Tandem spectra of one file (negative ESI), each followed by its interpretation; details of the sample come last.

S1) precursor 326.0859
102.0561 <93> C4H8NO2-, 250.0698 <64> C10H13NNaO5-, 258.0983 <100> C11H16NO6-
-> Ion formula C12H17NNaO8-; adduct and structure open. This ion alone may not settle the call. Confidence 0.97.

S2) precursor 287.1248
102.0560 <93> C4H8NO2-, 190.0507 <100> C10H8NO3-
-> Likely formula C12H20N2O6 ([M-H]-, ion C12H19N2O6-). This scan alone may not settle the call. Confidence 0.90.

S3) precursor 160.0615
59.0139 <100> C2H3O2-, 71.0138 <19> C3H3O2-
-> Likely formula C6H11NO4 ([M-H]-, ion C6H10NO4-). This scan alone may not settle the call. Confidence 0.92.
Ranked candidates for C6H11NO4 [M-H]-: 4-[acetyl(hydroxy)amino]butanoic acid, CC(=O)N(O)CCCC(=O)O: 39%; something else: 61%

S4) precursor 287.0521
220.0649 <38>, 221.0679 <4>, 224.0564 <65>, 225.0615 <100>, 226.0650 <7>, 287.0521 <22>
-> Ion formula probably C10H11N2O8-. This scan alone may not settle the call. Much of the strong signal is not assigned to this ion.

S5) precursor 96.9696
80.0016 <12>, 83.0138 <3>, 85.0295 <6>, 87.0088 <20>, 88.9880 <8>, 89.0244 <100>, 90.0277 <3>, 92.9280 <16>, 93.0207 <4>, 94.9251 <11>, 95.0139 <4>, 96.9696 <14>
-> No annotation.

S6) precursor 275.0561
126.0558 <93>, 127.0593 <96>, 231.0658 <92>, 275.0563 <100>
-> Likely formula C14H12O6 ([M-H]-, ion C14H11O6-).

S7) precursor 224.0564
59.0138 <100> C2H3O2-, 71.0138 <66> C3H3O2-, 109.0295 <94> C6H5O2-
-> Ion formula C10H10NO5-; adduct and structure open. Confidence 0.99.

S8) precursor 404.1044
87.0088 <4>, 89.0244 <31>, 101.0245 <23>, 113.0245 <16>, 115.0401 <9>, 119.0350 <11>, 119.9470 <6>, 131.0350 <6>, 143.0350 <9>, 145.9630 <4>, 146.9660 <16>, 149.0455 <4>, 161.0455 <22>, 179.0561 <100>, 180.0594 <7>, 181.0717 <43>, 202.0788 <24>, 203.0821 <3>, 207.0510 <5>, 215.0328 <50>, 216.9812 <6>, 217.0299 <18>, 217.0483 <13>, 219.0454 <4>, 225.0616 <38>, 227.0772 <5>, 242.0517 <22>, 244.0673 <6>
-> Mass differences fit C6H10O5 to 242.0517. By mass alone: 161.0455 C6H9O5-, 143.0350 C6H7O4-, 131.0350 C5H7O4-, 119.0350 C4H7O4-, 115.0401 C5H7O3-, 113.0245 C5H5O3-, 101.0245 C4H5O3-, 89.0244 C3H5O3-.

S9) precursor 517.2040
102.0561 <48> C4H8NO2-, 202.0788 <41>, 258.0982 <100> C11H16NO6-
-> Ion formula probably C22H33N2O12-. Confidence 0.79.

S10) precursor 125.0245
81.0346 <100> C5H5O-, 125.0245 <81> C6H5O3- (precursor)
-> Likely formula C6H6O3 ([M-H]-, ion C6H5O3-). Confidence 0.96.
Ranked candidates for C6H6O3 [M-H]-: 4-Hydroxy-6-methyl-2-pyrone, Cc1cc(O)cc(=O)o1: 16%; something else: 84%

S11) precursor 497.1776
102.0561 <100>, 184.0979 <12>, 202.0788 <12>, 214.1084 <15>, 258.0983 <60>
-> Formula candidates: C22H29N2O11- (score 0.81, explains 100%). The first would be C22H30N2O11 as [M-H]-. Under C22H29N2O11-: assigned ions: 258.0983 C11H16NO6-, 214.1084 C10H16NO4-, 184.0979 C9H14NO3-, 102.0561 C4H8NO2-.

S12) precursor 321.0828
97.0295 <40> C5H5O2-, 141.0194 <100> C6H5O4-
-> Likely formula C12H18O10 ([M-H]-, ion C12H17O10-). Confidence 0.77.

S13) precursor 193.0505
121.0659 <40> C8H9O-, 149.0608 <53> C9H9O2-, 193.0505 <100> C10H9O4- (precursor)
-> Likely formula C10H10O4 ([M-H]-, ion C10H9O4-). Confidence 0.95.

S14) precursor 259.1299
129.0671 <100> C5H9N2O2-, 147.0776 <83> C5H11N2O3-
-> Likely formula C11H20N2O5 ([M-H]-, ion C11H19N2O5-). Likely class: Carboxylic acids and derivatives. Confidence 0.91.
Ranked candidates for C11H20N2O5 [M-H]-: CC(=CC(=O)N(O)CCCC(N)C(=O)O)CCO: 46%; something else: 54%

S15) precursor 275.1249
101.0608 <54> C5H9O2-, 145.0507 <87> C6H9O4-, 275.1249 <100> C11H19N2O6- (precursor)
-> Likely formula C11H20N2O6 ([M-H]-, ion C11H19N2O6-). Likely class: Carboxylic acids and derivatives. Confidence 0.97.

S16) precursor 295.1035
115.0402 <100> C5H7O3-, 202.0788 <21>
-> Ion formula C11H19O9-; adduct and structure open. Confidence 0.95.

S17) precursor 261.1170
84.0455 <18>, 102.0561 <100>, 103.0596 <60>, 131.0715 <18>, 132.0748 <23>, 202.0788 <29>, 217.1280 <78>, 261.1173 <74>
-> Ion formula C11H18NO6-; adduct and structure open. The selected precursor is its M+1 isotope peak.

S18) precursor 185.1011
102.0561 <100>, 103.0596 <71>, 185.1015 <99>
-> Likely formula C9H15NO3 ([M-H]-, ion C9H14NO3-). The selected precursor is its M+1 isotope peak. Confidence 0.90.

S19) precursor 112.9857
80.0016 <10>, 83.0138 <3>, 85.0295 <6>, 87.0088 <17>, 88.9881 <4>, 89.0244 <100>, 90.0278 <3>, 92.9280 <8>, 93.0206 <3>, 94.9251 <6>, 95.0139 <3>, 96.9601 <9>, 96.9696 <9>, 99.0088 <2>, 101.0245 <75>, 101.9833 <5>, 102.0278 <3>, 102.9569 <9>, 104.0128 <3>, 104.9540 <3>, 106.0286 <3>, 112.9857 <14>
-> Not annotated.
